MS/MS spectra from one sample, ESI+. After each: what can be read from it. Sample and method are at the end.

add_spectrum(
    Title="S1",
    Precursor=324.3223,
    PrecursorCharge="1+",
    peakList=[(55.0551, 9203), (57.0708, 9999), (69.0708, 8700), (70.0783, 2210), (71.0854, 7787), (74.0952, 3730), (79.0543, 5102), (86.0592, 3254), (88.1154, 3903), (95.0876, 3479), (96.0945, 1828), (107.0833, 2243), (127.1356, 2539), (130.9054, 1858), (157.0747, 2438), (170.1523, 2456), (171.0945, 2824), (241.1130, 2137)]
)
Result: C21H42NO+; most likely C21H41NO as [M+H]+. No structure assigned. This scan alone may not settle the call. Confidence 0.74. It comes off at 4.3 min.
Peak assignments: 55.0551: C4H7+ | 57.0708: C4H9+ | 69.0708: C5H9+ | 71.0854: C5H11+ | 74.0952: C4H12N+ | 79.0543: C6H7+ | 86.0592: C4H8NO+ | 170.1523: C10H20NO+ (C11H22 lost)

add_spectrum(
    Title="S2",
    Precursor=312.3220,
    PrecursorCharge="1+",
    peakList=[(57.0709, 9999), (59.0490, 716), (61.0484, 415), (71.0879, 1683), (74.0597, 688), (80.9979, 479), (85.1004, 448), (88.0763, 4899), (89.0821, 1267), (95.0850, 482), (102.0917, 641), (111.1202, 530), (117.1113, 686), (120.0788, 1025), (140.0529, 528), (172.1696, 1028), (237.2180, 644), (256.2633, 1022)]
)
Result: [M+H]+ of C20H41NO; a weak lead is N-(4-methylpentyl)tetradecanamide, CCCCCCCCCCCCCC(=O)NCCCC(C)C or something close to it. This scan alone may not settle the call. Confidence 0.51. It comes off at 4.4 min.
Peak assignments: 57.0709: C4H9+ | 59.0490: C3H7O+ | 74.0597: C3H8NO+ | 85.1004: C6H13+ | 88.0763: C4H10NO+ | 95.0850: C7H11+ | 102.0917: C5H12NO+ | 172.1696: C10H22NO+ (C10H20 lost) | 256.2633: C16H34NO+ (C4H8 lost)

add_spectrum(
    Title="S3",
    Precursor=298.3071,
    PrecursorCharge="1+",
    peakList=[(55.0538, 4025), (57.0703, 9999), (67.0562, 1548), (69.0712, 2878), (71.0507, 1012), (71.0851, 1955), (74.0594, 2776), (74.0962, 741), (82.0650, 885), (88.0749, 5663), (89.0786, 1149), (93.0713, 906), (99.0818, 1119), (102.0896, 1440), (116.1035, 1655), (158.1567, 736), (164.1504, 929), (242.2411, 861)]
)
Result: C19H40NO+; most likely C19H39NO as [M+H]+. No structure assigned. This scan alone may not settle the call. Confidence 0.75. It comes off at 4.2 min.
Peak assignments: 55.0538: C4H7+ | 57.0703: C4H9+ | 69.0712: C5H9+ | 71.0851: C5H11+ | 74.0594: C3H8NO+ | 74.0962: C4H12N+ | 82.0650: C5H8N+ | 88.0749: C4H10NO+

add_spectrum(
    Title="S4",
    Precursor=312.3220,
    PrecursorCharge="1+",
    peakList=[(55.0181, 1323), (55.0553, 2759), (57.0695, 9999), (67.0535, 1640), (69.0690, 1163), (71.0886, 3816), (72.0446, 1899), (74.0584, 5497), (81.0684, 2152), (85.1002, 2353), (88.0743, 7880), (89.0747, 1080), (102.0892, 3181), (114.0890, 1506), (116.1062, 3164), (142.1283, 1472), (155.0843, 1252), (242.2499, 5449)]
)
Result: [M+H]+ of C20H41NO; a weak lead is N-(4-methylpentyl)tetradecanamide, CCCCCCCCCCCCCC(=O)NCCCC(C)C or something close to it. Class: Fatty Acyls. This scan alone may not settle the call. Confidence 0.51. It comes off at 4.4 min.
Peak assignments: 55.0181: C3H3O+ | 55.0553: C4H7+ | 57.0695: C4H9+ | 67.0535: C5H7+ | 69.0690: C5H9+ | 72.0446: C3H6NO+ | 81.0684: C6H9+ | 85.1002: C6H13+ | 88.0743: C4H10NO+ | 116.1062: C6H14NO+ (C14H28 lost)

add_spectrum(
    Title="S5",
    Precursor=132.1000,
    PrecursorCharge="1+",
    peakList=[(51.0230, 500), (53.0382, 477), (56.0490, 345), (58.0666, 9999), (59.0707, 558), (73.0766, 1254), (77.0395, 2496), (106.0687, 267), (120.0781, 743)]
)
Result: C6H14NO2+; most likely C6H13NO2 as [M+H]+. No structure assigned. Confidence 0.72. It comes off at 4.3 min.
Structure candidates, most likely first: Alanine betaine, CC(C(=O)[O-])[N+](C)(C)C as [M+H]+, p=0.32 | (2-methoxy-2-oxoethyl)-trimethylazanium, COC(=O)C[N+](C)(C)C as [M]+, p=0.07 | Beta-alanine betaine, C[N+](C)(C)CCC(=O)[O-] as [M+H]+, p=0.04 | (3-hydroxy-2-oxopropyl)-trimethylazanium, C[N+](C)(C)CC(=O)CO as [M]+, p=0.04 | something else, p=0.53
Peak assignments: 51.0230: C4H3+ (C2H11NO2 lost) | 53.0382: C4H5+ (C2H9NO2 lost) | 58.0666: C3H8N+ (C3H6O2 lost)

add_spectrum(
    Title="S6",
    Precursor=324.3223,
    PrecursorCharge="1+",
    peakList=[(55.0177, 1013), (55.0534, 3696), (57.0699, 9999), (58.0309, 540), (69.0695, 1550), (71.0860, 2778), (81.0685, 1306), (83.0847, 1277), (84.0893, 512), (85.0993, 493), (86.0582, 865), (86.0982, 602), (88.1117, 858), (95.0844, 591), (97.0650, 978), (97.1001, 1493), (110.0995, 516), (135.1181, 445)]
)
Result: Best ion formula, uncertain: C21H42NO+. Confidence 0.80. It comes off at 4.3 min.
Peak assignments: 55.0177: C3H3O+ | 55.0534: C4H7+ | 57.0699: C4H9+ | 69.0695: C5H9+ | 71.0860: C5H11+ | 81.0685: C6H9+ | 83.0847: C6H11+ | 88.1117: C5H14N+ | 95.0844: C7H11+ | 97.0650: C6H9O+ | 97.1001: C7H13+ | 135.1181: C10H15+ (C11H27NO lost)

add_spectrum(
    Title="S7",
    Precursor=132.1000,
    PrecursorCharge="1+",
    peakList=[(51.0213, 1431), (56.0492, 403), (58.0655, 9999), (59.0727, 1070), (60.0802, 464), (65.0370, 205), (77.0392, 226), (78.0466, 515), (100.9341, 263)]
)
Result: C6H14NO2+; most likely C6H13NO2 as [M+H]+. No structure assigned. Confidence 0.73. It comes off at 4.3 min.
Structure candidates, most likely first: Alanine betaine, CC(C(=O)[O-])[N+](C)(C)C as [M+H]+, p=0.33 | (2-methoxy-2-oxoethyl)-trimethylazanium, COC(=O)C[N+](C)(C)C as [M]+, p=0.07 | Beta-alanine betaine, C[N+](C)(C)CCC(=O)[O-] as [M+H]+, p=0.04 | (3-hydroxy-2-oxopropyl)-trimethylazanium, C[N+](C)(C)CC(=O)CO as [M]+, p=0.04 | something else, p=0.52
Peak assignments: 56.0492: C3H6N+ (C3H8O2 lost) | 58.0655: C3H8N+ (C3H6O2 lost) | 60.0802: C3H10N+ (C3H4O2 lost)

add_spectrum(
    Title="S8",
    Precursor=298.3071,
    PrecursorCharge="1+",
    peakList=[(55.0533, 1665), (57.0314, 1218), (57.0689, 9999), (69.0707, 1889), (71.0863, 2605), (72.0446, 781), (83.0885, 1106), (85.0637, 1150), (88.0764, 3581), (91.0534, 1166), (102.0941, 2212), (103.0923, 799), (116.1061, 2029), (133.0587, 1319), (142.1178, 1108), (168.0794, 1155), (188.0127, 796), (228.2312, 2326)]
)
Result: [M+H]+ of C19H39NO; a weak lead is amylamine-C14:0, CCCCCCCCCCCCCC(=O)NCCCCC or something close to it. Confidence 0.51. It comes off at 4.3 min.
Structure candidates for C19H39NO [M+H]+, most likely first: amylamine-C14:0, CCCCCCCCCCCCCC(=O)NCCCCC, p=0.16 | N-methyloctadecanamide, CCCCCCCCCCCCCCCCCC(=O)NC, p=0.04 | something else, p=0.80
Peak assignments: 55.0533: C4H7+ | 57.0689: C4H9+ | 69.0707: C5H9+ | 71.0863: C5H11+ | 72.0446: C3H6NO+ | 85.0637: C5H9O+ | 88.0764: C4H10NO+ | 116.1061: C6H14NO+ (C13H26 lost) | 228.2312: C14H30NO+ (C5H10 lost)

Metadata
Study organism: Marine sponges, algae and tunicates
Study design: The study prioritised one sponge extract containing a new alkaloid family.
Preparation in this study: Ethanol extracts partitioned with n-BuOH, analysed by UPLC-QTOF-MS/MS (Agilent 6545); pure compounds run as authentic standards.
Method: UPLC-QTOF MS/MS, Agilent 6545
Extract: n-BuOH partition of EtOH extract
Material: marine sponge n-BuOH extract
Study: Marine Specimens Lab
